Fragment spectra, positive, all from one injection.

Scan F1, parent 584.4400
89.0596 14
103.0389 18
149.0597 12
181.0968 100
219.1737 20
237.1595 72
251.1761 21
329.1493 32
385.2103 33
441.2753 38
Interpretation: Fragments with one fitting formula: 103.0389 C4H7O3+, 89.0596 C4H9O2+. Candidate ion formulas, none certain: C35H58N3O4+, score 0.11. RT 6.0 min.

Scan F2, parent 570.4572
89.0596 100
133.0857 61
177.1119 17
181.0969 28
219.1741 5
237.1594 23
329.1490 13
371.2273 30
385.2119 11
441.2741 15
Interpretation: Ion C29H64NO9+, likely [M+NH4]+ of C29H60O9; structure open. A better scan would help confirm this. RT 6.0 min.
Candidates for C29H60O9 [M+NH4]+, with the chance of each: CCCCCCCCCCCCCOCCOCCOCCOCCOCCOCCOCCOCCO, p=17%; CCCCCCCCCCCCOCCOCCOCCOCCOCCOCCOCCOCCOC, p=3%; not listed, p=80%

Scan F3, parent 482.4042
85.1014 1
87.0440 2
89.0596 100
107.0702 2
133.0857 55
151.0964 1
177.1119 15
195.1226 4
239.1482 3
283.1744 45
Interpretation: Ion C25H56NO7+, likely [M+NH4]+ of C25H52O7; structure open. Likely class: Organooxygen compounds. RT 6.0 min.
Candidates for C25H52O7 [M+NH4]+, with the chance of each: CCCCCCCCCCCCCOCCOCCOCCOCCOCCOCCO, p=27%; CCCCCCCCCCCC(C)OCCOCCOCCOCCOCCOCCO (in silico), p=8%; not listed, p=65%

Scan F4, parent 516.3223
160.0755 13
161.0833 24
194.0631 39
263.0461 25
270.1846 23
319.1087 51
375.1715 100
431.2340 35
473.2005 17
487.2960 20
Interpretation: Ion formula probably C32H42N3O3+. A better scan would help confirm this. RT 6.0 min.

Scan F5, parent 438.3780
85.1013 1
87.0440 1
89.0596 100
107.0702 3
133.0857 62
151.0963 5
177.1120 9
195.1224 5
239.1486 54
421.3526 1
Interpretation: Ion C23H52NO6+, likely [M+NH4]+ of C23H48O6; structure open. Likely class: Organooxygen compounds. RT 6.0 min.
Candidates for C23H48O6 [M+NH4]+, with the chance of each: 2-[2-[2-[2-(2-tridecoxyethoxy)ethoxy]ethoxy]ethoxy]ethanol, CCCCCCCCCCCCCOCCOCCOCCOCCOCCO, p=20%; CCCCCCCCCCCC(C)OCCOCCOCCOCCOCCO (in silico), p=11%; not listed, p=69%

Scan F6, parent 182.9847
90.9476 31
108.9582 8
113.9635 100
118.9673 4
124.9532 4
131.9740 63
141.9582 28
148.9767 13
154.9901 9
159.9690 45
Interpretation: Reads as inorganic or metal-containing ion. RT 6.2 min.

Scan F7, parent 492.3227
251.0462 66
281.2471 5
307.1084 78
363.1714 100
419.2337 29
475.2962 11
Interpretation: Mass differences fit NH3 to 475.2962. Tentatively bis(2,4-ditert-butylphenyl) hydrogen phosphate, CC(C)(C)c1ccc(OP(=O)(O)Oc2ccc(C(C)(C)C)cc2C(C)(C)C)c(C(C)(C)C)c1 (C28H43O4P, [M+NH4]+). Likely class: Organic phosphoric acids and derivatives. RT 6.3 min.
Candidates for C28H43O4P [M+NH4]+, with the chance of each: bis(2,4-ditert-butylphenyl) hydrogen phosphate, CC(C)(C)c1ccc(OP(=O)(O)Oc2ccc(C(C)(C)C)cc2C(C)(C)C)c(C(C)(C)C)c1, p=64%; bis(2,6-ditert-butylphenyl) hydrogen phosphate, CC(C)(C)c1cccc(C(C)(C)C)c1OP(=O)(O)Oc1c(C(C)(C)C)cccc1C(C)(C)C, p=4%; bis(3,5-ditert-butylphenyl) hydrogen phosphate, CC(C)(C)c1cc(OP(=O)(O)Oc2cc(C(C)(C)C)cc(C(C)(C)C)c2)cc(C(C)(C)C)c1, p=3%; not listed, p=29%

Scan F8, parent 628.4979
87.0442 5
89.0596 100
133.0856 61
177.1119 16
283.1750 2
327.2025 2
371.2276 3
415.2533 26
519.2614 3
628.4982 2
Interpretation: [M+NH4]+ of C32H66O10; a weak lead is CCCCCCCCCCCCCCOCCOCCOCCOCCOCCOCCOCCOCCOCCO or something close to it. Likely class: Organooxygen compounds. RT 6.3 min.
Candidates for C32H66O10 [M+NH4]+, with the chance of each: CCCCCCCCCCCCCCOCCOCCOCCOCCOCCOCCOCCOCCOCCO, p=66%; not listed, p=34%

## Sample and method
Sample origin: Homo sapiens
Mass spectrometer: Q Exactive
Preparation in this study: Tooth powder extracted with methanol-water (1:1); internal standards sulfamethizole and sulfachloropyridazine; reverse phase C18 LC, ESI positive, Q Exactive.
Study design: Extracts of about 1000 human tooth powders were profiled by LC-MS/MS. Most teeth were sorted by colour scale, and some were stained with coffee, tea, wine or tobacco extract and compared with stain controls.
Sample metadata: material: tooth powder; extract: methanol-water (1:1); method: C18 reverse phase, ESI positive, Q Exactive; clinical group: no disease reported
Data set: phase2 1000 teeth
